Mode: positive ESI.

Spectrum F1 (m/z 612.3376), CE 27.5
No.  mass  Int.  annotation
1  209.1171  100  C12H17O3+
2  423.2531  43
3  69.0343  36  C4H5O+
4  181.1223  35  C11H17O2+
5  441.2639  28
6  499.2692  22  C29H39O7+
7  371.2216  15  C23H31O4+
8  227.1430  12  C16H19O+
9  163.1120  10  C11H15O+
10  303.1591  10  C18H23O4+
11  167.1067  8  C10H15O2+
12  139.0754  8  C8H11O2+
13  139.1118  8  C9H15O+
14  93.0706  7  C7H9+
Interpretation: Likely formula C31H46O11 ([M+NH4]+, ion C31H50NO11+).

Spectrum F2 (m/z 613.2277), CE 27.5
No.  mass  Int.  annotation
1  83.0498  100  C5H7O+
2  55.0551  95  C4H7+
3  419.1856  47  C26H27O5+
4  81.0706  44  C6H9+
5  137.0599  44  C8H9O2+
6  397.1689  31
7  437.1960  30  C26H29O6+
8  495.2014  30  C28H31O8+
9  99.0445  23  C5H7O2+
10  323.0920  22  C19H15O5+
11  355.1171  22  C20H19O6+
12  109.0652  19  C7H9O+
13  297.0750  17
14  449.1951  16
Interpretation: Best ion formula, uncertain: C32H37O12+.

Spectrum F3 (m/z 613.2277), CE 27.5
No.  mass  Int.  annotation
1  83.0498  100  C5H7O+
2  55.0551  87  C4H7+
3  323.0916  79  C19H15O5+
4  297.0751  50
5  355.1177  44  C20H19O6+
6  69.0938  43
7  99.0447  42  C5H7O2+
8  207.1016  38  C12H15O3+
9  397.1291  35  C22H21O7+
10  353.1008  31
11  326.0796  25  C18H14O6+•
12  367.1168  23
13  379.1183  19  C22H19O6+
14  369.1321  19
Interpretation: Likely formula C32H36O12 ([M+H]+, ion C32H37O12+).

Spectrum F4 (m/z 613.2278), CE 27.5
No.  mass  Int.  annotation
1  83.0498  100  C5H7O+
2  55.0551  81  C4H7+
3  341.1018  60  C19H17O6+
4  355.1174  47  C20H19O6+
5  323.0913  25  C19H15O5+
6  280.0725  19  C17H12O4+•
7  326.0784  18  C18H14O6+•
8  342.1074  13
9  353.1027  12  C20H17O6+
10  308.0675  12  C18H12O5+•
11  309.0751  12
12  367.1178  11  C21H19O6+
13  297.0762  10  C17H13O5+
14  383.1118  9
Interpretation: Best ion formula, uncertain: C32H37O12+.

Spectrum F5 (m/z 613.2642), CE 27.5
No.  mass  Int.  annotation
1  83.0498  100  C5H7O+
2  55.0551  82  C4H7+
3  137.0598  65  C8H9O2+
4  81.0706  51  C6H9+
5  419.1870  32  C26H27O5+
6  437.1979  29  C26H29O6+
7  467.2067  24  C27H31O7+
8  109.0652  22  C7H9O+
9  145.0648  21  C10H9O+
10  183.0805  17  C13H11O+
11  209.0963  17  C15H13O+
12  513.2134  17  C28H33O9+
13  171.0805  16  C12H11O+
14  401.1761  16  C26H25O4+
Interpretation: Likely formula C33H40O11 ([M+H]+, ion C33H41O11+).

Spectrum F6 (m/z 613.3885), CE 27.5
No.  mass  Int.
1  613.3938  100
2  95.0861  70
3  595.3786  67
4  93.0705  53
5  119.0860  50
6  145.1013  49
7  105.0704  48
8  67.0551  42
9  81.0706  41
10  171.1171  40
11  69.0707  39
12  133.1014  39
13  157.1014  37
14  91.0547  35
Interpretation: Losses from the precursor: H2O to 595.3786. Candidate ion formulas, none certain: C40H53O5+ 0.83; C32H57N2O7S+ 0.16. Assuming C40H53O5+: fragment formulas: 595.3786 C40H51O4+, 171.1171 C13H15+, 157.1014 C12H13+, 145.1013 C11H13+, 133.1014 C10H13+, 119.0860 C9H11+, 105.0704 C8H9+, 95.0861 C7H11+, 93.0705 C7H9+, 91.0547 C7H7+, 81.0706 C6H9+, 69.0707 C5H9+, 67.0551 C5H7+.

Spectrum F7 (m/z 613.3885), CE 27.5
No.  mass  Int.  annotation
1  613.3885  100  precursor
2  95.0861  86  C7H11+
3  595.3781  77  C40H51O4+ loss of H2O
4  93.0705  76  C7H9+
5  67.0551  71  C5H7+
6  119.0859  67  C9H11+
7  81.0706  66  C6H9+
8  69.0707  61  C5H9+
9  157.1013  61  C12H13+
10  105.0704  57  C8H9+
11  91.0547  54  C7H7+
12  89.0604  50
13  145.1012  50  C11H13+
14  143.0857  50  C11H11+
Interpretation: Best ion formula, uncertain: C40H53O5+.

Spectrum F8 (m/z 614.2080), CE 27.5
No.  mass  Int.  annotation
1  289.0707  100  C15H13O6+
2  85.0291  67  C4H5O2+
3  71.0500  56  C4H7O+
4  153.0183  45  C7H5O4+
5  215.0705  34  C13H11O3+
6  149.0234  32  C8H5O3+
7  243.0655  30  C14H11O4+
8  129.0548  27  C6H9O3+
9  107.0495  24  C7H7O+
10  147.0655  13  C6H11O4+
11  271.0602  13  C15H11O5+
12  57.0343  9  C3H5O+
13  147.0447  9  C9H7O2+
14  195.0286  8  C9H7O5+
Interpretation: Likely CC1OC(OCC2OC(Oc3cc(O)cc4c3C(=O)C(O)(Cc3ccc(O)cc3)O4)C(O)C(O)C2O)C(O)C(O)C1O or a close isomer (C27H32O15, [M+NH4]+). Class: Flavonoids.

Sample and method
Study organism: Schisandra chinensis
Acquired on: Q Exactive
Data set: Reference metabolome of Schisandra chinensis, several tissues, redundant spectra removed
